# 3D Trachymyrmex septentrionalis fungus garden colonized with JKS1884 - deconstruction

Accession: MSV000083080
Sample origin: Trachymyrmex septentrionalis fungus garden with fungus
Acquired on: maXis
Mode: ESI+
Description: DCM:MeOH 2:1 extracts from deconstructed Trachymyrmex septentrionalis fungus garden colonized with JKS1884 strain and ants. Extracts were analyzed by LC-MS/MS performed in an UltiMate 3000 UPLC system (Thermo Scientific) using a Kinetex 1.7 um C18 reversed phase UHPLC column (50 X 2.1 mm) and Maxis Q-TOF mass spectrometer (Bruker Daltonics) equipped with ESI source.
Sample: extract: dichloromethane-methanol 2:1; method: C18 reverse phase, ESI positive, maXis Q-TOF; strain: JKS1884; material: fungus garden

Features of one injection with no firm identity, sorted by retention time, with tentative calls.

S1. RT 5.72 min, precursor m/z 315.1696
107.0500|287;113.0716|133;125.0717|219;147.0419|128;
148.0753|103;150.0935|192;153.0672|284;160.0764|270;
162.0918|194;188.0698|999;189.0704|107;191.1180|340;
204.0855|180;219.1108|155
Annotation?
Small ions: 125.0717 C6H9N2O+, 113.0716 C5H9N2O+, 107.0500 C7H7O+. Formula: undetermined. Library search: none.

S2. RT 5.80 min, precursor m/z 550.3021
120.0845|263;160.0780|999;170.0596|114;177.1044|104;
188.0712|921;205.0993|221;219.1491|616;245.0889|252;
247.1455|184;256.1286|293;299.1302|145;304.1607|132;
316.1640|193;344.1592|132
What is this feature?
C30H40N5O5+; most likely C30H39N5O5 as [M+H]+. No structure assigned.
Fragment ions: m/z 344.1592 C18H22N3O4+; m/z 304.1607 C11H22N5O5+; m/z 299.1302 C19H15N4+; m/z 256.1286 C11H18N3O4+; m/z 247.1455 C14H19N2O2+; m/z 245.0889 C8H13N4O5+; m/z 219.1491 C13H19N2O+; m/z 188.0712 C11H10NO2+; m/z 170.0596 C11H8NO+

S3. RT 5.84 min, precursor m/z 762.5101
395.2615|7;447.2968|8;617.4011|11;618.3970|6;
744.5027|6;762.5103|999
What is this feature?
C37H69N7NaO8+; most likely C37H69N7O8 as [M+Na]+. No structure assigned. Another ion of the same compound would help confirm this.
Fragment ions: m/z 762.5103 precursor; m/z 744.5027 C37H67N7NaO7+ loss of H2O

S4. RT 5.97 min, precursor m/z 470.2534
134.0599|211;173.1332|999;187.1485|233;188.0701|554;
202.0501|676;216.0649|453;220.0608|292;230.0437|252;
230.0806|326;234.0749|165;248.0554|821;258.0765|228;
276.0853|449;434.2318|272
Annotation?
C27H36NO6+; most likely C27H35NO6 as [M+H]+. No structure assigned.
Fragment ions: m/z 434.2318 C27H32NO4+ loss of 2 H2O; m/z 258.0765 C14H12NO4+; m/z 248.0554 C12H10NO5+; m/z 230.0806 C13H12NO3+; m/z 220.0608 C11H10NO4+; m/z 216.0649 C12H10NO3+; m/z 202.0501 C11H8NO3+; m/z 188.0701 C11H10NO2+; m/z 187.1485 C14H19+; m/z 173.1332 C13H17+; m/z 134.0599 C8H8NO+

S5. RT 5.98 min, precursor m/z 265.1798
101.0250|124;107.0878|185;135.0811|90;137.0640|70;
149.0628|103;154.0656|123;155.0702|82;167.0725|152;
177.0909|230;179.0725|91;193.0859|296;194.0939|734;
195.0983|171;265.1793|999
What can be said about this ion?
Ion formula probably C16H25O3+. A better scan would help confirm this.
Fragment ions: m/z 265.1793 precursor; m/z 194.0939 C11H14O3+•; m/z 193.0859 C11H13O3+ loss of C5H12; m/z 177.0909 C11H13O2+ loss of C5H12O; m/z 155.0702 C8H11O3+ loss of C8H14; m/z 135.0811 C9H11O+ loss of C7H14O2

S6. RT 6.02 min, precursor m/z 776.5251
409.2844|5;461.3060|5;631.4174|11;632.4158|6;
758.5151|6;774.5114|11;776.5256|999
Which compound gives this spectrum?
Ion formula probably C38H71N7NaO8+. Likely class: Polypeptides. Another ion of the same compound would help confirm this.
Fragment ions: m/z 776.5256 precursor; m/z 758.5151 C38H69N7NaO7+ loss of H2O; m/z 461.3060 C18H42N6NaO6+

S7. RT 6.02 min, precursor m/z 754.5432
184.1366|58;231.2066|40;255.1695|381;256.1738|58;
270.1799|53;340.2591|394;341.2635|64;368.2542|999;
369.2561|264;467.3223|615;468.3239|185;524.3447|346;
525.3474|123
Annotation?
[M+H]+ of C38H71N7O8; a weak lead is Hypocrin NPDG C, CCCCCCCC(=O)NC(C)(C)C(=O)NCC(=O)NC(CC(C)C)C(=O)NC(C)(C)C(=O)NCC(=O)NC(C(=O)NC(CO)CC(C)C)C(C)CC or something close to it.
Fragment ions: m/z 524.3447 C26H46N5O6+; m/z 368.2542 C19H34N3O4+; m/z 340.2591 C18H34N3O3+; m/z 231.2066 C12H27N2O2+

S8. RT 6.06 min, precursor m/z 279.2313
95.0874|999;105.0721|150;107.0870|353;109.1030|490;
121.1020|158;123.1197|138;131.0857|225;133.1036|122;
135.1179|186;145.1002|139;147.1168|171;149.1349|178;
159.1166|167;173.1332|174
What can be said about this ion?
Ion formula C18H31O2+; adduct and structure open. A better scan would help confirm this. Much of the strong signal is not assigned to this ion.

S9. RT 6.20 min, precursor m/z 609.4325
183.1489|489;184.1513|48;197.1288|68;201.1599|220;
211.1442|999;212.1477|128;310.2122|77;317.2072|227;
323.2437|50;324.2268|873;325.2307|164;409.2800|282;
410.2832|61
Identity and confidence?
C31H57N6O6+; most likely C31H56N6O6 as [M+H]+. No structure assigned.
Candidates for C31H56N6O6 [M+H]+, with the chance of each: 0.13 CCC(C)C(NC(=O)C1CCCN1)C(=O)NC(CC(C)C)C(=O)NC(C)(C)C(=O)N1CCCC1C(=O)NC(CO)C(C)C; 0.87 other
Fragment ions: m/z 310.2122 C16H28N3O3+; m/z 211.1442 C11H19N2O2+; m/z 201.1599 C10H21N2O2+; m/z 197.1288 C10H17N2O2+; m/z 183.1489 C10H19N2O+

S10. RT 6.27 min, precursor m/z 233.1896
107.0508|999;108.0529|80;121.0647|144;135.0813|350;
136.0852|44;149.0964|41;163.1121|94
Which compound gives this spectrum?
Ion formula C16H25O+; adduct and structure open. Much of the strong signal is not assigned to this ion.

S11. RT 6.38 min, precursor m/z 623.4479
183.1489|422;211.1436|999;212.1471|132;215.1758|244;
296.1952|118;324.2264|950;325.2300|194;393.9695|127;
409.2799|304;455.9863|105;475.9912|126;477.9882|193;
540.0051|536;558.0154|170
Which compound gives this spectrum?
[M+H]+ of C32H58N6O6; a weak lead is CCC(C)C(NC(=O)C1CCCN1)C(=O)NC(CC(C)C)C(=O)NC(C)(C)C(=O)N1CCCC1C(=O)NC(CO)CC(C)C or something close to it.
Candidates for C32H58N6O6 [M+H]+, with the chance of each: 0.20 CCC(C)C(NC(=O)C1CCCN1)C(=O)NC(CC(C)C)C(=O)NC(C)(C)C(=O)N1CCCC1C(=O)NC(CO)CC(C)C; 0.80 other
Fragment ions: m/z 215.1758 C11H23N2O2+; m/z 211.1436 C11H19N2O2+; m/z 183.1489 C10H19N2O+

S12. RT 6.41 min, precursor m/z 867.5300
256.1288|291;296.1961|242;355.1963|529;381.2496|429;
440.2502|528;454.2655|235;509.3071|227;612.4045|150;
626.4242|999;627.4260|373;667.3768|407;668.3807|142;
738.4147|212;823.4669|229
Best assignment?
Ion formula probably C45H81NaO12P+. Another ion of the same compound would help confirm this.
Fragment ions: m/z 667.3768 C30H61NaO12P+; m/z 509.3071 C26H46NaO8+; m/z 381.2496 C18H37O8+; m/z 355.1963 C15H31O9+

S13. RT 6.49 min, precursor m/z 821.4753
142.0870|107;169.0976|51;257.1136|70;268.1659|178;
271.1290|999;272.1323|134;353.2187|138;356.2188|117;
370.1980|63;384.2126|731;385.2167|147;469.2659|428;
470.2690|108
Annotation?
Small ions: 169.0976 C8H13N2O2+, 142.0870 C7H12NO2+. Formula: undetermined. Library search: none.

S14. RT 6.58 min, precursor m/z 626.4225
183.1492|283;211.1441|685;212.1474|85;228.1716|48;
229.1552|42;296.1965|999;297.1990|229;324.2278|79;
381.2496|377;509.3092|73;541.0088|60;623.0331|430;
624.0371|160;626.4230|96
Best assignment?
Ion formula probably C30H56N7O7+.
Candidates for C30H55N7O7 [M+H]+, with the chance of each: 0.10 CC(C)CC(CO)NC(=O)C(CCC(N)=O)NC(=O)C(C)(C)NC(=O)C(C)(C)NC(=O)C(CC(C)C)NC(=O)C1CCCN1 (in silico); 0.90 other
Fragment ions: m/z 626.4230 precursor; m/z 509.3092 C24H41N6O6+ loss of C6H15NO; m/z 381.2496 C19H33N4O4+; m/z 324.2278 C17H30N3O3+; m/z 296.1965 C15H26N3O3+; m/z 229.1552 C11H21N2O3+; m/z 228.1716 C11H22N3O2+; m/z 211.1441 C11H19N2O2+; m/z 183.1492 C10H19N2O+

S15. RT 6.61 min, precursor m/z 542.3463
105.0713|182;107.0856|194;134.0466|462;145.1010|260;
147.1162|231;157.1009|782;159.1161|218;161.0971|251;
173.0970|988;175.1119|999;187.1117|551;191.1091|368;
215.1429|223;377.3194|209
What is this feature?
Ion formula probably C32H48NO6+. A better scan would help confirm this.
Fragment ions: m/z 377.3194 C28H41+ loss of C4H7NO6; m/z 215.1429 C15H19O+; m/z 187.1117 C13H15O+; m/z 175.1119 C12H15O+; m/z 173.0970 C12H13O+; m/z 161.0971 C11H13O+; m/z 157.1009 C12H13+; m/z 147.1162 C11H15+; m/z 145.1010 C11H13+; m/z 107.0856 C8H11+

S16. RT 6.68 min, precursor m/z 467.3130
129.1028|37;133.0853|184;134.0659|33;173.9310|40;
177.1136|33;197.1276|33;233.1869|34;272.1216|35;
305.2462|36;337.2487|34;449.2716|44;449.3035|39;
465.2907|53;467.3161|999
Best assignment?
Mass differences fit H2O to 449.3035. Small ions: 129.1028 C6H13N2O+. Formula: undetermined. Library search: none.

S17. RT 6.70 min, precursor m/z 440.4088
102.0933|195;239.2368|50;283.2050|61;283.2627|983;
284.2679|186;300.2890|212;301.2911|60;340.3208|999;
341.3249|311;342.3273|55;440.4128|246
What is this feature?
C27H54NO3+; most likely C27H53NO3 as [M+H]+. No structure assigned.
Candidates for C27H53NO3 [M+H]+, with the chance of each: 0.20 CCCCCCCCCCCCCCCC(=O)OCCN1C(C)(C)CC(O)CC1(C)C (in silico); 0.80 other
Fragment ions: m/z 440.4128 precursor; m/z 340.3208 C21H42NO2+ loss of C6H12O; m/z 300.2890 C18H38NO2+ loss of C9H16O; m/z 283.2627 C18H35O2+ loss of C9H19NO; m/z 239.2368 C16H31O+

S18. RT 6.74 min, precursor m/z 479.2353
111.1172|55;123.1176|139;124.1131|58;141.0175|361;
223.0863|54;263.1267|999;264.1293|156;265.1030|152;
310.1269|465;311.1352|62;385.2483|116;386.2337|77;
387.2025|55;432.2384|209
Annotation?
C22H36N2NaO8+; most likely C22H36N2O8 as [M+Na]+. No structure assigned.
Fragment ions: m/z 387.2025 C19H31O8+ loss of C3H5N2Na; m/z 310.1269 C13H21NNaO6+ loss of C9H15NO2; m/z 265.1030 C9H17N2O7+; m/z 263.1267 C13H20NaO4+; m/z 223.0863 C14H11N2O+; m/z 124.1131 C8H14N+; m/z 123.1176 C9H15+; m/z 111.1172 C8H15+

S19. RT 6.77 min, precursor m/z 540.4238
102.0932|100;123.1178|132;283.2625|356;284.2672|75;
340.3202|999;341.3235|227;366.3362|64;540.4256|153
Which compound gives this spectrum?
C31H58NO6+; most likely C31H57NO6 as [M+H]+. No structure assigned.
Candidates for C31H57NO6 [M+H]+, with the chance of each: 0.23 CCCCCCCCCCCCCCCC(=O)OCCN1C(C)(C)CC(OC(=O)CCC(=O)O)CC1(C)C (in silico); 0.77 other
Fragment ions: m/z 540.4256 precursor; m/z 366.3362 C23H44NO2+ loss of C8H14O4; m/z 340.3202 C21H42NO2+; m/z 283.2625 C18H35O2+; m/z 123.1178 C9H15+

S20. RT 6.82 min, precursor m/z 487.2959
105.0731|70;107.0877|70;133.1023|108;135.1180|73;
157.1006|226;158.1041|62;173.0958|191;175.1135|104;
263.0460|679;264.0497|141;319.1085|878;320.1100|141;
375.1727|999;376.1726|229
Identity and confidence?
Tentatively CC(C)(C)c1cc2c(c(C(C)(C)C)c1)OP(=O)(O)Oc1c(cc(C(C)(C)C)cc1C(C)(C)C)C2 (C29H43O4P, [M+H]+).
Candidates for C29H43O4P [M+H]+, with the chance of each: 0.53 CC(C)(C)c1cc2c(c(C(C)(C)C)c1)OP(=O)(O)Oc1c(cc(C(C)(C)C)cc1C(C)(C)C)C2; 0.47 other
Fragment ions: m/z 375.1727 C21H28O4P+ loss of C8H16; m/z 319.1085 C17H20O4P+ loss of C12H24; m/z 263.0460 C13H12O4P+; m/z 173.0958 C12H13O+; m/z 157.1006 C12H13+; m/z 135.1180 C10H15+; m/z 133.1023 C10H13+

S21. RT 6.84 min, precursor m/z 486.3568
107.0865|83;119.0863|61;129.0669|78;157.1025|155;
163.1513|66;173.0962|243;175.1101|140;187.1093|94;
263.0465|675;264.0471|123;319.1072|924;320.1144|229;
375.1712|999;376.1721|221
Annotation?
Small ions: 119.0863 C9H11+, 107.0865 C8H11+. Formula: undetermined. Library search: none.

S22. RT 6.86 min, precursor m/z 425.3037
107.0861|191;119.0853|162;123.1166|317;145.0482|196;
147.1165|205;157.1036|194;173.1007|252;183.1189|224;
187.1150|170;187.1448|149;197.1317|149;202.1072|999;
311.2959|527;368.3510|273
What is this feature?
Ion formula probably C28H41O3+. Much of the strong signal is not assigned to this ion.

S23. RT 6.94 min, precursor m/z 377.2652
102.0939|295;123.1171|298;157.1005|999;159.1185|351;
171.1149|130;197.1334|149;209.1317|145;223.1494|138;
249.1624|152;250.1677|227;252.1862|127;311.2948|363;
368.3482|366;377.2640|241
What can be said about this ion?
Ion formula C21H38NaO4+; adduct and structure open. Another ion of the same compound would help confirm this.

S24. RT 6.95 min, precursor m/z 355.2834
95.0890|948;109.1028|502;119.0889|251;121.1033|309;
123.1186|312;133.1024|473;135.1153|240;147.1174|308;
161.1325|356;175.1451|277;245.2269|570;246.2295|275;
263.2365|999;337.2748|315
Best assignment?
Ion formula C21H39O4+; adduct and structure open. A better scan would help confirm this. Much of the strong signal is not assigned to this ion.

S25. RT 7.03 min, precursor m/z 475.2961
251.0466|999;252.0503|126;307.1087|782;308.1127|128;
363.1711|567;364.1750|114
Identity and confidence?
C28H44O4P+; most likely C28H43O4P as [M+H]+. No structure assigned.
Candidates for C28H43O4P [M+H]+, with the chance of each: 0.30 bis(2,4-ditert-butylphenyl) hydrogen phosphate, CC(C)(C)c1ccc(OP(=O)(O)Oc2ccc(C(C)(C)C)cc2C(C)(C)C)c(C(C)(C)C)c1; 0.07 bis(2,6-ditert-butylphenyl) hydrogen phosphate, CC(C)(C)c1cccc(C(C)(C)C)c1OP(=O)(O)Oc1c(C(C)(C)C)cccc1C(C)(C)C; 0.04 CC(C)(C)CC(C)(C)c1ccc(OP(=O)(O)Oc2ccc(C(C)(C)CC(C)(C)C)cc2)cc1; 0.03 bis(3,5-ditert-butylphenyl) hydrogen phosphate, CC(C)(C)c1cc(OP(=O)(O)Oc2cc(C(C)(C)C)cc(C(C)(C)C)c2)cc(C(C)(C)C)c1; 0.56 other
Fragment ions: m/z 363.1711 C20H28O4P+ loss of C8H16; m/z 307.1087 C16H20O4P+ loss of C12H24; m/z 251.0466 C12H12O4P+

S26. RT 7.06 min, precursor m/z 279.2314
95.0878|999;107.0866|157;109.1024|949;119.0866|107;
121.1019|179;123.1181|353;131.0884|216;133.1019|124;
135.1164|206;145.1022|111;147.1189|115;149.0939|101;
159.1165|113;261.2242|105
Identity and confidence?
Ion formula C18H31O2+; adduct and structure open. A better scan would help confirm this.

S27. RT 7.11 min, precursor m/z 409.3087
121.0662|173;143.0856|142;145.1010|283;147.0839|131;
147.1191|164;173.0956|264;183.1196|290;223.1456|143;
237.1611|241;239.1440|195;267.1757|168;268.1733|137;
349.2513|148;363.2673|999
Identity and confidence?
Tentatively 25-hydroxyergosta-4,6,8(14),22-tetraen-3-one, CC(C=CC(C)C(C)(C)O)C1CCC2=C3C=CC4=CC(=O)CCC4(C)C3CCC21C (C28H40O2, [M+H]+). A better scan would help confirm this.
Candidates for C28H40O2 [M+H]+, with the chance of each: 0.51 25-hydroxyergosta-4,6,8(14),22-tetraen-3-one, CC(C=CC(C)C(C)(C)O)C1CCC2=C3C=CC4=CC(=O)CCC4(C)C3CCC21C; 0.49 other
Fragment ions: m/z 363.2673 C26H35O+ loss of C2H6O; m/z 349.2513 C25H33O+ loss of C3H8O; m/z 267.1757 C19H23O+ loss of C9H18O; m/z 239.1440 C17H19O+ loss of C11H22O; m/z 173.0956 C12H13O+; m/z 145.1010 C11H13+; m/z 143.0856 C11H11+

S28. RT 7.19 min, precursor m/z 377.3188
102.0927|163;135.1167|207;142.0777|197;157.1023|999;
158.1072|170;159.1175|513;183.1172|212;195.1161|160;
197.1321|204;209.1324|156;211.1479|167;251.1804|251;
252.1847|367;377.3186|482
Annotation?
Ion formula probably C28H41+.
Fragment ions: m/z 377.3186 precursor; m/z 251.1804 C19H23+ loss of C9H18; m/z 211.1479 C16H19+ loss of C12H22; m/z 209.1324 C16H17+ loss of C12H24; m/z 197.1321 C15H17+ loss of C13H24; m/z 195.1161 C15H15+ loss of C13H26; m/z 183.1172 C14H15+ loss of C14H26; m/z 159.1175 C12H15+; m/z 157.1023 C12H13+; m/z 142.0777 C11H10+•; m/z 135.1167 C10H15+

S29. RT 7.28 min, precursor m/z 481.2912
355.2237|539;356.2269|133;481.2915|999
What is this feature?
C28H42NaO5+; most likely C28H42O5 as [M+Na]+. No structure assigned.
Candidates for C28H42O5 [M+Na]+, with the chance of each: 0.30 Chaxine B, CC(C)C(C)C=CC(C)C1CCC2C(=CC(=O)OC3(C)CCC(O)CC3=O)C(=O)CCC21C; 0.03 CC(C)C(C)C=CC(C)C1CCC2C(=CC(=O)OC3CCC(C)(O)C(=O)C3)C(=O)CCC21C; 0.67 other
Fragment ions: m/z 481.2915 precursor; m/z 355.2237 C21H32NaO3+ loss of C7H10O2
